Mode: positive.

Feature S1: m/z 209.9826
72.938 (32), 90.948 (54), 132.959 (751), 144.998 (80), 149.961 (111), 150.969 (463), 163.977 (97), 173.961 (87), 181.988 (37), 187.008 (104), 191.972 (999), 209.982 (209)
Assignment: Reads as inorganic or metal-containing ion. RT 21.7 min.

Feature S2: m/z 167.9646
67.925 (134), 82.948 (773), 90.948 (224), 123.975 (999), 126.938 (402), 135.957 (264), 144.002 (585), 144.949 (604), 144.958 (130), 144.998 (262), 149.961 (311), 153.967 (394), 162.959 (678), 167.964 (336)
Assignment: Reads as inorganic or metal-containing ion. RT 21.7 min.

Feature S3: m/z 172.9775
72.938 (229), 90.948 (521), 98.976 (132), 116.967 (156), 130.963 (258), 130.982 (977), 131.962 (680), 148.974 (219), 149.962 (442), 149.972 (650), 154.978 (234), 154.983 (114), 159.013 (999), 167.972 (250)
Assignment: Reads as inorganic or metal-containing ion. RT 21.7 min.

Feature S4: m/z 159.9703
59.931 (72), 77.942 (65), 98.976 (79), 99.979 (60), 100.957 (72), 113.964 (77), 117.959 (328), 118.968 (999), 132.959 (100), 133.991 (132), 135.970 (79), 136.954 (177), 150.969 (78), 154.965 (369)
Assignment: Reads as inorganic or metal-containing ion. RT 21.8 min.

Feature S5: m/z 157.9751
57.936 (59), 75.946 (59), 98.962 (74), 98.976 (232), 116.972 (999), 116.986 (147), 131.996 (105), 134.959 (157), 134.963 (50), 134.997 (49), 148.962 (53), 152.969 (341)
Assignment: Reads as inorganic or metal-containing ion. RT 21.8 min.

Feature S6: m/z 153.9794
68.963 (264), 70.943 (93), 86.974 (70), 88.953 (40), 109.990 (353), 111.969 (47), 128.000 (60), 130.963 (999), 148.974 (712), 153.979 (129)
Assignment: Reads as inorganic or metal-containing ion. RT 21.8 min.

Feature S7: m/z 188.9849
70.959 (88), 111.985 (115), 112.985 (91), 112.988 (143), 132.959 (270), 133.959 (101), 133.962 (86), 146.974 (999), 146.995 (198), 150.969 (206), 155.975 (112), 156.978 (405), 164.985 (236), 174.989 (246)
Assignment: Reads as inorganic or metal-containing ion. RT 21.8 min.

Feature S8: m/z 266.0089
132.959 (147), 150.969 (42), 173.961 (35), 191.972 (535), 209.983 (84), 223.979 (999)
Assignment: Reads as inorganic or metal-containing ion. RT 21.8 min.

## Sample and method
MS platform: Q Exactive
Study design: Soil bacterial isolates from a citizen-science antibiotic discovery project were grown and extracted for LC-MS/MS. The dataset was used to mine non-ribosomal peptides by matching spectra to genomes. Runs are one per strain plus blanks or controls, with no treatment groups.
Run type: blank
Study: Tiny Earth JGI strains Batch 1
Repository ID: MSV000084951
